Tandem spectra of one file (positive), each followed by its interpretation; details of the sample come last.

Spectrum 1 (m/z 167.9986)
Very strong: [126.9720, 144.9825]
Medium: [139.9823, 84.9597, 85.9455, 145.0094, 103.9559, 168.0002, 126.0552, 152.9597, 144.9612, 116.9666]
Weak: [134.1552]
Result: Reads as inorganic or metal-containing ion. (p = 0.80). Retention 0.2 min.

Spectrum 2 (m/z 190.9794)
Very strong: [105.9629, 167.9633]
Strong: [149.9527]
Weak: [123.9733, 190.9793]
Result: Reads as inorganic or metal-containing ion. (p = 0.80). Retention 0.4 min.

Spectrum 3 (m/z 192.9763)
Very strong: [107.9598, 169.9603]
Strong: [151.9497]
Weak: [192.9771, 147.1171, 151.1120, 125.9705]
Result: Probably not a sample metabolite as such: calcium adduct ion, CaC3H4N3O3Na+. (p = 0.76). Retention 0.5 min.

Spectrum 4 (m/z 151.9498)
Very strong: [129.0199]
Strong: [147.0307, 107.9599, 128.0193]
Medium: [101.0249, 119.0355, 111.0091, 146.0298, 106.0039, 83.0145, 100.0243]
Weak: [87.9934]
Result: Precursor loses CO2 to 107.9599. Retention 0.5 min.

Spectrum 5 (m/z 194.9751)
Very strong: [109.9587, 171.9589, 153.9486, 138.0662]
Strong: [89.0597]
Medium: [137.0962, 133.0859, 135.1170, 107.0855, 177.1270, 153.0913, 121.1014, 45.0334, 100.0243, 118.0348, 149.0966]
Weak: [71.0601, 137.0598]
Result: No confident match or formula. Retention 0.5 min.

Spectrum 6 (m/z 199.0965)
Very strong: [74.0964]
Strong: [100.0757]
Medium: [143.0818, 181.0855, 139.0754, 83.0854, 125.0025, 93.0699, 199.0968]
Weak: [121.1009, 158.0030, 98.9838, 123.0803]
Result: Ion C10H15O4+, likely [M+H]+ of C10H14O4; structure open. Much of the strong signal is not assigned to this ion. Retention 0.6 min.

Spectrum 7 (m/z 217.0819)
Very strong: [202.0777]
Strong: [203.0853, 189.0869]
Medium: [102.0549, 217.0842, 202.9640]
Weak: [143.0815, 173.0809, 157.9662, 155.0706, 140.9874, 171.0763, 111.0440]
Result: Tentative composition C8H13N2O5+. The call may need more than this one scan. Retention 0.6 min.

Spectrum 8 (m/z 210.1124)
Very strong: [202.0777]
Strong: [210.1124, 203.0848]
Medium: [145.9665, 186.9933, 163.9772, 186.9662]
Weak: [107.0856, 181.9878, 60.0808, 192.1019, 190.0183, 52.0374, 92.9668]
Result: Composition C11H16NO3+; not identified further. This ion alone may not settle the call. Much of the strong signal is not assigned to this ion. Retention 0.6 min.

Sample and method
Instrument: Orbitrap Exploris 480
Run type: blank
Method: Pos mode, MS2, Orbitrap Exploris 480, C18
Title: DOM Interlab Ring Trial LCMS - Lab 26
